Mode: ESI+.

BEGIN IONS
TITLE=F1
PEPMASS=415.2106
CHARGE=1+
55.053 70
71.081 21
73.028 92 C3H5O2+
88.074 98
89.056 52
93.070 196 C7H9+
113.057 186
119.085 999 C9H11+
120.087 188
135.084 47
149.023 30
225.050 128
266.907 160
282.812 24
297.273 98
342.832 102
END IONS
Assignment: Ion formula probably C24H31O6+. RT = 62 s

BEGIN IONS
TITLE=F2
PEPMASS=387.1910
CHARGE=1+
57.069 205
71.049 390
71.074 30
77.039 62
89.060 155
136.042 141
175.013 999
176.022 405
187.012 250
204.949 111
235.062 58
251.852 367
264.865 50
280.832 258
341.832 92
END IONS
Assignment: Ion formula probably C21H27N2O5+. This scan alone may not settle the call. RT = 66 s

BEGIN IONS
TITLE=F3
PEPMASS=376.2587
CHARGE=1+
57.070 999 C4H9+
58.073 126
59.076 35
73.029 25
84.960 45
102.090 64 C5H12NO+
107.057 46
125.070 36
126.056 117
145.086 21
208.143 25
209.127 62
213.798 22
218.128 25
245.122 44
260.151 57
275.174 45 C16H23N2O2+
292.198 31
302.182 33
END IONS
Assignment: Tentatively CC(C)(C)C(=O)Nc1cc(NC(=O)C(C)(C)C)cc(NC(=O)C(C)(C)C)c1 (C21H33N3O3, [M+H]+). This scan alone may not settle the call. RT = 65 s.
Ranked candidates for C21H33N3O3 [M+H]+: CC(C)(C)C(=O)Nc1cc(NC(=O)C(C)(C)C)cc(NC(=O)C(C)(C)C)c1: 0.64; something else: 0.36

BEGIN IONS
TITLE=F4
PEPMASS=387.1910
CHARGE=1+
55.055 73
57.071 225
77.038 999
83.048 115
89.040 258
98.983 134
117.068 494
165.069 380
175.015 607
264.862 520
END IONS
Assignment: Ion formula probably C21H27N2O5+. This scan alone may not settle the call. RT = 65 s

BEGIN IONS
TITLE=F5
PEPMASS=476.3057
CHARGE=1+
55.053 407
71.051 356
83.048 319 C5H7O+
83.086 465 C6H11+
87.043 899 C4H7O2+
89.059 999 C4H9O2+ from *CCOCCO
89.092 21
119.085 197 C9H11+
188.915 48
417.197 588
END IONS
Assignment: [M+NH4]+ of C20H42O11, probably decaethylene glycol, OCCOCCOCCOCCOCCOCCOCCOCCOCCOCCO. RT = 62 s.
Ranked candidates for C20H42O11 [M+NH4]+: decaethylene glycol, OCCOCCOCCOCCOCCOCCOCCOCCOCCOCCO: 0.75; something else: 0.25

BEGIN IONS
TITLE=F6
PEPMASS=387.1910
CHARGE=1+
57.070 999 C4H9+
58.066 198
71.049 255 C4H7O+
77.037 517
105.070 181 C8H9+
117.070 30
175.015 766 C6H8O4P+
207.823 23
268.970 54
297.788 25
END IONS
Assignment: Ion formula probably C19H32O6P+. RT = 65 s

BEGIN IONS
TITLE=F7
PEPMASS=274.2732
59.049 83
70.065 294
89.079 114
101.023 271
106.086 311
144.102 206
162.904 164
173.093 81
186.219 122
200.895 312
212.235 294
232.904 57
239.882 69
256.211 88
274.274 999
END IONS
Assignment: Ion formula probably C16H36NO2+. This scan alone may not settle the call. RT = 62 s

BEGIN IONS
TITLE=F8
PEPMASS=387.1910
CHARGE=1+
71.050 181
89.060 406
101.058 320
109.026 25
133.085 511
148.122 30
158.906 127
175.016 380
177.017 55
177.110 99
227.045 116 C12H7N2O3+
231.078 33
245.126 141
275.062 103
289.855 101
303.143 42
331.128 999 C17H19N2O5+
331.373 52
332.129 211
342.933 54
354.224 105
367.844 63
END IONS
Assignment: Ion formula probably C21H27N2O5+. This scan alone may not settle the call. RT = 65 s

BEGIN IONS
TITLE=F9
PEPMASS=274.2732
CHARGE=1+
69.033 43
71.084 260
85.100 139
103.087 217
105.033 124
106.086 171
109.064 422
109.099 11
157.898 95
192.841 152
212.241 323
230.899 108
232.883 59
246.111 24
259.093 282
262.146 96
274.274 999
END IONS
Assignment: Ion formula probably C16H36NO2+. This scan alone may not settle the call. RT = 59 s

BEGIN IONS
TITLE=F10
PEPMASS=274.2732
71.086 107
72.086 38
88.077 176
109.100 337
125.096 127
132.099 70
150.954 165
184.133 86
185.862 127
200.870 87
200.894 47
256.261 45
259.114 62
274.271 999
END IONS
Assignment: Fragments with one fitting formula: 71.086 C5H11+. Formula: undetermined. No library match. RT = 60 s

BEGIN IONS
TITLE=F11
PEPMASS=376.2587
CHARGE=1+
57.070 999 C4H9+
58.073 97
84.080 125 C5H10N+
125.071 141 C6H9N2O+
126.055 24
192.117 49
208.140 38
209.128 98 C11H17N2O2+
254.911 41
274.192 69 C16H24N3O+
275.178 38
276.183 29
302.182 90
END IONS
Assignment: Tentatively CC(C)(C)C(=O)Nc1cc(NC(=O)C(C)(C)C)cc(NC(=O)C(C)(C)C)c1 (C21H33N3O3, [M+H]+). RT = 67 s.
Ranked candidates for C21H33N3O3 [M+H]+: CC(C)(C)C(=O)Nc1cc(NC(=O)C(C)(C)C)cc(NC(=O)C(C)(C)C)c1: 0.69; something else: 0.31

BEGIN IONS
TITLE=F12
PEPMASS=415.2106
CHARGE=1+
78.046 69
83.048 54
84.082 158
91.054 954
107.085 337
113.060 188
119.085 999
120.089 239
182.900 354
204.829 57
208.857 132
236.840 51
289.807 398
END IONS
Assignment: Fragments with one fitting formula: 119.085 C9H11+, 113.060 C6H9O2+, 107.085 C8H11+, 91.054 C7H7+. Commonly read as 91.054 (benzyl or tropylium), though other structures fit. Formula: undetermined. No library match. RT = 62 s

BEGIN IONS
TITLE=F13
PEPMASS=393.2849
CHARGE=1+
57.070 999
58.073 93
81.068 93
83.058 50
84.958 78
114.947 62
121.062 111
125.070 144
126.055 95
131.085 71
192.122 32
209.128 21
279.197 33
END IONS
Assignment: Fragments with one fitting formula: 131.085 C10H11+, 126.055 C6H8NO2+, 57.070 C4H9+. Tentative formulas, best first: C20H41O7+, score 0.28. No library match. RT = 67 s

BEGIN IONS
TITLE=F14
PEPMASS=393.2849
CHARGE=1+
113.078 150
119.084 118
133.086 207
347.186 135
376.257 999 C21H34N3O3+
377.261 451
378.267 22
END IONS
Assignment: Tentatively CC(C)(C)C(=O)Nc1cc(NC(=O)C(C)(C)C)cc(NC(=O)C(C)(C)C)c1 (C21H33N3O3, [M+NH4]+). This scan alone may not settle the call. RT = 68 s.
Ranked candidates for C21H33N3O3 [M+NH4]+: CC(C)(C)C(=O)Nc1cc(NC(=O)C(C)(C)C)cc(NC(=O)C(C)(C)C)c1: 0.56; N-[3,5-bis(2-methylbutanoylamino)phenyl]-2-methylbutanamide, CCC(C)C(=O)Nc1cc(NC(=O)C(C)CC)cc(NC(=O)C(C)CC)c1: 0.04; something else: 0.40

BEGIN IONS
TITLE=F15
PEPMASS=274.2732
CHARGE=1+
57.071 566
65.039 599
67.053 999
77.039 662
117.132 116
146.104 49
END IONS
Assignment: Composition C16H36NO2+; not identified further. This scan alone may not settle the call. RT = 64 s

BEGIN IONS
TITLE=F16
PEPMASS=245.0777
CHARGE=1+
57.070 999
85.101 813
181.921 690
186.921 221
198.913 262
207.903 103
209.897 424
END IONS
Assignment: Ion formula probably C12H14NaO4+. This scan alone may not settle the call. RT = 61 s

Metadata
Organism: Tunicata
Acquired on: 6545 Q-TOF LC/MS
Preparation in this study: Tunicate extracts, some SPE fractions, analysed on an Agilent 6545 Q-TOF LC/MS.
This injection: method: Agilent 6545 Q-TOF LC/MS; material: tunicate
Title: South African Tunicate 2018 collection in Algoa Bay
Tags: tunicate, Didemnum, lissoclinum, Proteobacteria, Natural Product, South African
